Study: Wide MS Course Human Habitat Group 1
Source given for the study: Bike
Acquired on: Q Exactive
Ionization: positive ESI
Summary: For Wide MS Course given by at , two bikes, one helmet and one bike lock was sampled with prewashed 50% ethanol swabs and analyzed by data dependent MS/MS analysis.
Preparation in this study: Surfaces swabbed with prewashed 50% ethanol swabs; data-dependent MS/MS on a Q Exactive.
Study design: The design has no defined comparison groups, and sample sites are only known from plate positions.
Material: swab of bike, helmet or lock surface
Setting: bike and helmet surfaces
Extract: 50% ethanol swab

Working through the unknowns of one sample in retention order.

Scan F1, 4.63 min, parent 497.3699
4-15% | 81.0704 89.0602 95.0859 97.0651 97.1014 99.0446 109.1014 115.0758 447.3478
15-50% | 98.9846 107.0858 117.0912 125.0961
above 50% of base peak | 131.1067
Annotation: By mass alone: 131.1067 C7H15O2+, 125.0961 C8H13O+, 117.0912 C6H13O2+, 115.0758 C6H11O2+, 109.1014 C8H13+, 107.0858 C8H11+, 99.0446 C5H7O2+, 97.1014 C7H13+, 97.0651 C6H9O+, 95.0859 C7H11+, 89.0602 C4H9O2+, 81.0704 C6H9+. Formula candidates: C26H49N4O5+ 0.13; C24H54N2O6P+ 0.09.

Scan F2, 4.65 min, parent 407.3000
4-15% | 99.0445 [C5H7O2+] 101.0601 [C5H9O2+] 107.0859 [C8H11+] 109.0664 117.0913 [C6H13O2+]
15-50% | 81.0706 [C6H9+] 93.0704 [C7H9+] 95.0860 [C7H11+] 97.0652 [C6H9O+] 99.0808 [C6H11O+] 115.0756 [C6H11O2+] 157.1223 [C9H17O2+] 257.0444
above 50% of base peak | 176.9615
Annotation: Best ion formula, uncertain: C21H43O7+. Confidence 0.75.
Structure candidates for C21H42O7 [M+H]+, most likely first: C=CCOCC(C)OCC(C)OCC(C)OCC(C)OCC(C)OCC(C)O (46%) | something else (54%)

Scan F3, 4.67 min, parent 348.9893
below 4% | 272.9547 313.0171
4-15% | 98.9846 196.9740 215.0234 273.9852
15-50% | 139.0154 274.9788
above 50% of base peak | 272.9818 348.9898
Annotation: Likely Tris(1-chloro-2-propyl)phosphate, CC(CCl)OP(=O)(OC(C)CCl)OC(C)CCl or a close isomer (C9H18Cl3O4P, [M+Na]+). Likely class: Organic phosphoric acids and derivatives. Confidence 0.73.
Structure candidates for C9H18Cl3O4P [M+Na]+, most likely first: Tris(1-chloro-2-propyl)phosphate, CC(CCl)OP(=O)(OC(C)CCl)OC(C)CCl (46%) | Tris(3-chloropropyl) phosphate, O=P(OCCCCl)(OCCCCl)OCCCCl (7%) | bis(1-chloropropan-2-yl) 2-chloropropyl phosphate, CC(Cl)COP(=O)(OC(C)CCl)OC(C)CCl (6%) | Tris(2-chloropropyl) phosphate, CC(Cl)COP(=O)(OCC(C)Cl)OCC(C)Cl (6%) | something else (35%)

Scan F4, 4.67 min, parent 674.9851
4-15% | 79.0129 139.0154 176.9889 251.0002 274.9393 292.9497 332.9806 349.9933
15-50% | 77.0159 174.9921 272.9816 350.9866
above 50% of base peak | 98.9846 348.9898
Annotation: Reads as inorganic or metal-containing ion. Confidence 0.65.

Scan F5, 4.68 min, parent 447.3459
4-15% | 81.0704 [C6H9+] 95.0861 [C7H11+] 107.0858 [C8H11+] 109.1015 [C8H13+] 111.0455 125.0977 129.0548 [C6H9O3+] 134.0682 175.1142 193.1203 236.1677 279.1237
15-50% | 297.1330
above 50% of base peak | 133.0648 [C9H9O+]
Annotation: Best ion formula, uncertain: C28H47O4+. Confidence 0.60.

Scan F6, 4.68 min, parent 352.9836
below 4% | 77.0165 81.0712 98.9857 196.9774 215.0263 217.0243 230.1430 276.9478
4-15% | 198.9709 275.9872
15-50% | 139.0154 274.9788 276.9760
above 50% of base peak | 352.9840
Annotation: Reads as inorganic or metal-containing ion. Confidence 0.80.

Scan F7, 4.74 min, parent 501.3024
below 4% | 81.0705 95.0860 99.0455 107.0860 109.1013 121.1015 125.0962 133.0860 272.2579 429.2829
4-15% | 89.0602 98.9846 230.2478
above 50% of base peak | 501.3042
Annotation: By mass alone: 133.0860 C6H13O3+, 125.0962 C8H13O+, 121.1015 C9H13+, 109.1013 C8H13+, 107.0860 C8H11+, 95.0860 C7H11+, 89.0602 C4H9O2+, 81.0705 C6H9+.

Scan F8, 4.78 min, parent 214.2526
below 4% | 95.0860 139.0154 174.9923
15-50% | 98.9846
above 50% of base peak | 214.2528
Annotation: Best ion formula, uncertain: C14H32N+.
